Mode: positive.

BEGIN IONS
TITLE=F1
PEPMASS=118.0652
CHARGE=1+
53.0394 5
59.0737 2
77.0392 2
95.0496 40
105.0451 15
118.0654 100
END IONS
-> Ion formula probably C8H8N+. Elutes at 2.5 min. Energy setting: 35.

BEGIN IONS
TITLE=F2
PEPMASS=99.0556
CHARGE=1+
55.0187 5 C3H3O+
56.0503 71 C3H6N+
60.0451 4 C2H6NO+
70.0295 45 C3H4NO+
71.0610 6 C3H7N2+
82.0657 7
99.0557 100 precursor
END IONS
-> Ion formula probably C4H7N2O+. Possibly formed in the source. (p = 0.65). Elutes at 2.7 min. Energy setting: 35.

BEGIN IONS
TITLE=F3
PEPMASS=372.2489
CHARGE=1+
96.0812 5 C6H10N+
114.0916 100 C6H12NO+
131.1180 6 C6H15N2O+
227.1752 44 C12H23N2O2+
228.1593 25 C12H22NO3+
228.1783 4
354.2385 21
355.2220 5
372.2483 33 precursor
END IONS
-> Ion formula probably C18H34N3O5+. (p = 0.76). Elutes at 2.6 min. Energy setting: 35.

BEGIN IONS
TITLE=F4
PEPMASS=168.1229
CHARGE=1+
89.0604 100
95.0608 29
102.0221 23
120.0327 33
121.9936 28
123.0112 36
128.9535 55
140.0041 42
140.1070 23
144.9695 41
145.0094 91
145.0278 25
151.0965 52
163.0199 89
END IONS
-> Likely Triethylene glycol, OCCOCCOCCO (C6H14O4, [M+NH4]+). Elutes at 2.6 min. Energy setting: 35.

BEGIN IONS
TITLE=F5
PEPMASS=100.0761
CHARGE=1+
55.0550 2 C4H7+
56.0503 3 C3H6N+
57.0706 2 C4H9+
58.0295 2 C2H4NO+
58.0659 1 C3H8N+
69.0342 2 C4H5O+
70.0658 1 C4H8N+
72.0451 5 C3H6NO+
72.0814 1 C4H10N+
82.0657 8 C5H8N+
83.0497 9 C5H7O+
83.0862 2
100.0761 100 precursor
END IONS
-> Ion C5H10NO+, likely [M+H]+ of C5H9NO; structure open. (p = 0.72). Elutes at 2.6 min. Energy setting: 35.

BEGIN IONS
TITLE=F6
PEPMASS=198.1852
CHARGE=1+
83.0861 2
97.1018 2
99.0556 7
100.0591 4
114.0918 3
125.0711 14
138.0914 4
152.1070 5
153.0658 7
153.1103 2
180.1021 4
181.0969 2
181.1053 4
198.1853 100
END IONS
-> Ion formula probably C12H24NO+. The spectrum may be mixed. Elutes at 2.6 min. Energy setting: 35.

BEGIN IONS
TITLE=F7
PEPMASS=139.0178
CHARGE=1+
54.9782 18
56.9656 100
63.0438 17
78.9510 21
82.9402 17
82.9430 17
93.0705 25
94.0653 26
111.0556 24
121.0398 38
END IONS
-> Likely calcium adduct ion: CaC4H7N2O+. A better scan would help confirm this. (p = 0.90). Elutes at 2.7 min. Energy setting: 35.

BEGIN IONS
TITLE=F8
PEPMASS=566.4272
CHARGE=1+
96.0812 12 C6H10N+
113.1075 7 C6H13N2+
114.0916 51 C6H12NO+
209.1647 24 C12H21N2O+
226.1912 9 C12H24N3O+
227.1754 3 C12H23N2O2+
228.1594 11 C12H22NO3+
322.2486 15
339.2752 4
341.2438 3 C18H33N2O4+
435.3328 12 C24H43N4O3+
453.3432 4
548.4164 20
566.4274 100 precursor
END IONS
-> Tentatively O=C1CCCCCNC(=O)CCCCCNC(=O)CCCCCNC(=O)CCCCCNC(=O)CCCCCN1 (C30H55N5O5, [M+H]+). (p = 0.58). Elutes at 2.7 min. Energy setting: 35.
Candidates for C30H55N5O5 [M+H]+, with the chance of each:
O=C1CCCCCNC(=O)CCCCCNC(=O)CCCCCNC(=O)CCCCCNC(=O)CCCCCN1 (0.58)
other (0.42)

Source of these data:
Instrument: Q Exactive
Preparation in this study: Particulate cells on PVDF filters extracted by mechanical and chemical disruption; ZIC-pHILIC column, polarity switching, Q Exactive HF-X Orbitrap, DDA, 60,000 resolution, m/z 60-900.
Latitude and longitude as deposited: 48.15 N, 123.01 W
Time: 0 hours
Treatment: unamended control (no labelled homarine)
Material: marine particulate matter on filter
Method: HILIC positive mode DDA
Setting: Puget Sound seawater, 8 m depth, summer
Study: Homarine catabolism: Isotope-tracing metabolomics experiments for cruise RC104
